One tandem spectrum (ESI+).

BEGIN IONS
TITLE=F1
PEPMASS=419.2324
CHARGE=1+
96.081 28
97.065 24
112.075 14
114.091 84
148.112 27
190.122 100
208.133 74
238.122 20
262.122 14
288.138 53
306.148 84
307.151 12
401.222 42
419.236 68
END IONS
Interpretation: Mass differences fit H2O to 401.222. Candidate ion formulas, none certain: C26H31N2O3+ (88% of fragment height). The first would be C26H30N2O3 as [M+H]+. If C26H31N2O3+: assigned ions: 401.222 C26H29N2O2+, 306.148 C20H20NO2+, 288.138 C20H18NO+, 262.122 C18H16NO+, 238.122 C16H16NO+, 208.133 C12H18NO2+, 190.122 C12H16NO+, 148.112 C10H14N+, 114.091 C6H12NO+, 112.075 C6H10NO+, 97.065 C6H9O+, 96.081 C6H10N+. Eluted at 5.1 min.

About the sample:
Sample origin: Alternaria
Mass spectrometer: Q Exactive
Sample: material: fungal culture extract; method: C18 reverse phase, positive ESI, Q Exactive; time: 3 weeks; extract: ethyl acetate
Dataset: Chemical and Genetic Fungal Diversity
Keywords: LCMS, ALTERNARIA
Repository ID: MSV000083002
